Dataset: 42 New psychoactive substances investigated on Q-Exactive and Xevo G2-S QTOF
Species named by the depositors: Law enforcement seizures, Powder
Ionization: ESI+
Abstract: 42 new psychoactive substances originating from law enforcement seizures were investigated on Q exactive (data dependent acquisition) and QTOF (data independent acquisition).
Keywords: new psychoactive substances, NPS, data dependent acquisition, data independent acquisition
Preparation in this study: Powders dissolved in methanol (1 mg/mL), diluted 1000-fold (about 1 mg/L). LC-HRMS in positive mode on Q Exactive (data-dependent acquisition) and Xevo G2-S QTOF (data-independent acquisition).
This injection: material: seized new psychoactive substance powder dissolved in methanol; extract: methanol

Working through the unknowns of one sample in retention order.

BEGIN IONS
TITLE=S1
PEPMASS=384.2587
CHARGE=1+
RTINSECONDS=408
206.087 7
155.109 100 C9H15O2+
154.175 7
133.087 9 C6H13O3+
131.970 7
100.114 28
99.045 9 C5H7O2+
89.061 40 C4H9O2+
87.045 7 C4H7O2+
64.080 6
END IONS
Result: Tentative composition C17H38NO8+. This spectrum alone may not be enough to confirm it. Confidence 0.55.

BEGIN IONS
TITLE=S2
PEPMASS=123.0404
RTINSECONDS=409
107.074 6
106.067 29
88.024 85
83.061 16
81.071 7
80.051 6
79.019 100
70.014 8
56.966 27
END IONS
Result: No confident formula. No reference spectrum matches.

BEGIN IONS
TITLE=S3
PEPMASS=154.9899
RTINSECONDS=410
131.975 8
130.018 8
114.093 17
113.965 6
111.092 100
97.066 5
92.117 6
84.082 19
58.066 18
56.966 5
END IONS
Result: No confident formula. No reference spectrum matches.

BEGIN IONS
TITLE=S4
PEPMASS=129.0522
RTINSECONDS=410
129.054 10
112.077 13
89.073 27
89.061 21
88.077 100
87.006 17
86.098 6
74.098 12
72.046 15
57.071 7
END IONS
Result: Precursor loses C3H6 to 87.006. Low-mass fragments fit 89.061 C4H9O2+, 57.071 C4H9+. No confident formula. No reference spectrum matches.

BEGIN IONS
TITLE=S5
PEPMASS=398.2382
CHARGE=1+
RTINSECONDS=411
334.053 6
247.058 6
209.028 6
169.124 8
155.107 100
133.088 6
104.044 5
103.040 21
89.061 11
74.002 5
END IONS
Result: Low-mass fragments fit 169.124 C10H17O2+, 89.061 C4H9O2+. Candidate ion formulas, none certain: C17H36NO9+ (score 0.30, explains 75%). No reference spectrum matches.

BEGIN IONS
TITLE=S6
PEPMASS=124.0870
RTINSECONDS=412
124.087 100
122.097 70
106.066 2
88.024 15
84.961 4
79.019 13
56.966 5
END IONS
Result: Tentative composition C6H10N3+.

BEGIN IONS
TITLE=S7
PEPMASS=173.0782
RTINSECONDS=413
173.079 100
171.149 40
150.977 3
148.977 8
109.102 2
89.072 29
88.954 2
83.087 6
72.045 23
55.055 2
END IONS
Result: Tentative composition C6H14NaO4+. Another ion of the same compound would help confirm this.

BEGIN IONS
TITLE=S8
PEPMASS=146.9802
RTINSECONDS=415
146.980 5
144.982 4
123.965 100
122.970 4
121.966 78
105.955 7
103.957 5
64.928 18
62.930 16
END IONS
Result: Likely inorganic or metal-containing ion. Confidence 0.80.

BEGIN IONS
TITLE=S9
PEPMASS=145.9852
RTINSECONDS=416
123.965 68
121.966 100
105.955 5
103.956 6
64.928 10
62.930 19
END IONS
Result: Likely inorganic or metal-containing ion. Confidence 0.80.

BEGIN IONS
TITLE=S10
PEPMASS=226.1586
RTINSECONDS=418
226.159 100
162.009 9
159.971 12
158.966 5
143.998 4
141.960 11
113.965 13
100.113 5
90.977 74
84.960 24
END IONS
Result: Tentative composition C14H21NNa+. Another ion of the same compound would help confirm this. Much of the strong signal is not assigned to this ion.

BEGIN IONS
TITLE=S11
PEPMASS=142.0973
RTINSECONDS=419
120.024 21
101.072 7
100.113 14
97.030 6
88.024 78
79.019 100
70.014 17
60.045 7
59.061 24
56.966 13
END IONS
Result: Likely formula C6H11N3O ([M+H]+, ion C6H12N3O+). Much of the strong signal is not assigned to this ion.

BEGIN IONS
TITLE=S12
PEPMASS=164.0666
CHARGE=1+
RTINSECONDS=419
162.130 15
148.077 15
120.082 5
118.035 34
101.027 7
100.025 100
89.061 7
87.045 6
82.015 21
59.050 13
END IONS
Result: Reads as magnesium adduct ion (MgC6H10N3O+). Confidence 0.56.

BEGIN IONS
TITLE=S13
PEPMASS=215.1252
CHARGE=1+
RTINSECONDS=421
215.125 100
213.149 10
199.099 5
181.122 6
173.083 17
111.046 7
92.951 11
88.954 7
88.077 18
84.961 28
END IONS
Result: No confident formula. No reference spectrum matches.

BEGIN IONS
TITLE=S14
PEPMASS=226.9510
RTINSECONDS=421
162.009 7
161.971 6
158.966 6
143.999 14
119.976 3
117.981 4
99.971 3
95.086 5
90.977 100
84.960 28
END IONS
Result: Likely inorganic or metal-containing ion. Confidence 0.80.

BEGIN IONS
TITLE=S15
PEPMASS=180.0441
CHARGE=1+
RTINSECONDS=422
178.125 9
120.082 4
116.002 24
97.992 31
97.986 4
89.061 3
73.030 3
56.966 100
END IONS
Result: Reads as calcium adduct ion (CaC6H10N3O+). Confidence 0.62.

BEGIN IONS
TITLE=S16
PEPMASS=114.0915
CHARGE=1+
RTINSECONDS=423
114.092 100 precursor
96.082 10 C6H10N+ (loss of H2O)
80.035 21
79.055 4 C6H7+ (loss of H2O + NH3)
74.097 40
72.082 23 C4H10N+ (loss of C2H2O)
72.029 6
71.030 43
70.066 10 C4H8N+ (loss of C2H4O)
69.046 7
END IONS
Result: Likely formula C6H11NO ([M+H]+, ion C6H12NO+). Confidence 0.97.
Candidates for C6H11NO [M+H]+, with the chance of each: 0.39 Caprolactam, OC1=NCCCCC1 | 0.03 azepan-4-one, O=C1CCCNCC1 | 0.03 2-Acetylpyrrolidine, CC(=O)C1CCCN1 | 0.55 not listed

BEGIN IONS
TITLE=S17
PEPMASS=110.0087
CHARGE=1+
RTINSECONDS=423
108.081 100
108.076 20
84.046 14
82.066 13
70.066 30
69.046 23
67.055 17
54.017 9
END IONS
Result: No confident formula. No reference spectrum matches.

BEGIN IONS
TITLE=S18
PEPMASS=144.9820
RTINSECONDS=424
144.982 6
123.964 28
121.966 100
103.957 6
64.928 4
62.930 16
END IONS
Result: Likely inorganic or metal-containing ion. Confidence 0.80.

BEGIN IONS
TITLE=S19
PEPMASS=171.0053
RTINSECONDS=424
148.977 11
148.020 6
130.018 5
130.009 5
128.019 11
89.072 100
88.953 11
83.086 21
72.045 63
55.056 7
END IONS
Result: No confident formula. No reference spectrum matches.

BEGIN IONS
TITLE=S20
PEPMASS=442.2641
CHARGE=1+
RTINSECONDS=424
391.339 3
156.111 4
155.107 100 C9H15O2+
103.040 27 C4H7O3+
100.113 3
99.045 11 C5H7O2+
89.061 5 C4H9O2+
87.045 4
73.030 3
END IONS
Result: Likely formula C19H36O10 ([M+NH4]+, ion C19H40NO10+). Confidence 0.71.

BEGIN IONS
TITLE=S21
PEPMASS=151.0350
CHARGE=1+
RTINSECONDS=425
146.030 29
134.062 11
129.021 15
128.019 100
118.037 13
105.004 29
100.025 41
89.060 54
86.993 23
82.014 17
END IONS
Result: Reads as magnesium adduct ion (MgC5H7N2O2+). Confidence 0.79.

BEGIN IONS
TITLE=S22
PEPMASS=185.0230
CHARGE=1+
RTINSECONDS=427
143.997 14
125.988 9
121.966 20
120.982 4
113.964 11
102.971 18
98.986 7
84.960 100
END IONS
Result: Reads as calcium adduct ion (CaC6H8N3Na+). Confidence 0.73.

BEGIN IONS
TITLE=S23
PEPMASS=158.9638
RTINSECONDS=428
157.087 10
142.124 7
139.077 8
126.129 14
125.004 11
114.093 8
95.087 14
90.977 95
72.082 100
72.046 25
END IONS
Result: No confident formula. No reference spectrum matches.

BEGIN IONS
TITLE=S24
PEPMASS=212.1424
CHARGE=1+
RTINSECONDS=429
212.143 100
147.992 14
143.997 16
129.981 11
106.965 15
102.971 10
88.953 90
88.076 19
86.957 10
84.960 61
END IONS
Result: Tentative composition C13H19NNa+. Another ion of the same compound would help confirm this. Much of the strong signal is not assigned to this ion.

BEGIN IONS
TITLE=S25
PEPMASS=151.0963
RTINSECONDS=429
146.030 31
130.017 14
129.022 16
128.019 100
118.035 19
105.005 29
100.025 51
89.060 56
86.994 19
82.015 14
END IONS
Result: Composition C6H15O4+; not identified further. Much of the strong signal is not assigned to this ion.

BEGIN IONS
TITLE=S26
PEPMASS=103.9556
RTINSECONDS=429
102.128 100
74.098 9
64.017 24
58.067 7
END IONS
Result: No confident formula. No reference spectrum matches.

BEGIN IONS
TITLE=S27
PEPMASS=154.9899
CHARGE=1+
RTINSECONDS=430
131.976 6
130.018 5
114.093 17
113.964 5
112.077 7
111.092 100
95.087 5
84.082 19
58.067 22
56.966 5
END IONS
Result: No confident formula. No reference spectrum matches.

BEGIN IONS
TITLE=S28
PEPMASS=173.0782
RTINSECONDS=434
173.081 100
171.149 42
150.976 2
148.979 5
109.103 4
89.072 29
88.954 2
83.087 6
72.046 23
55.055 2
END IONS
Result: Composition C6H14NaO4+; not identified further. Another ion of the same compound would help confirm this.

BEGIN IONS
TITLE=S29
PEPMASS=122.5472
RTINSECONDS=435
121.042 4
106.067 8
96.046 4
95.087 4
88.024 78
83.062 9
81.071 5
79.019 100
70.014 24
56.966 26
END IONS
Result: No confident formula. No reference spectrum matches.

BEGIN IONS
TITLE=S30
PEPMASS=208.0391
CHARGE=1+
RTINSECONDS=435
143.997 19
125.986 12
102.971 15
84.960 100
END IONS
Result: Reads as calcium adduct ion (CaC7H10N3O2+). Confidence 0.80.

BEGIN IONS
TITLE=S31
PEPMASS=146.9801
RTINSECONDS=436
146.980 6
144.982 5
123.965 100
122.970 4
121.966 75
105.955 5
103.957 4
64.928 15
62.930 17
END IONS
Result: Likely inorganic or metal-containing ion. Confidence 0.80.

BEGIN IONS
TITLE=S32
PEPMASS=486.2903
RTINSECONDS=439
451.254 4
156.112 10
155.107 100 C9H15O2+
133.088 5 C6H13O3+
103.039 28 C4H7O3+
90.978 4
89.061 8 C4H9O2+
87.046 4
END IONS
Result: Likely formula C21H40O11 ([M+NH4]+, ion C21H44NO11+). Confidence 0.75.

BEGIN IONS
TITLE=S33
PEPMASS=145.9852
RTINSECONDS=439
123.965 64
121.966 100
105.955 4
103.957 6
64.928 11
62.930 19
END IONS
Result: Likely inorganic or metal-containing ion. Confidence 0.80.

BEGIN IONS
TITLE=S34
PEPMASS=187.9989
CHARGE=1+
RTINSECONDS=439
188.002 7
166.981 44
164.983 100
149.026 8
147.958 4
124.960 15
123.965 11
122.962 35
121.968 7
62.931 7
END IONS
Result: Likely inorganic or metal-containing ion. Confidence 0.80.
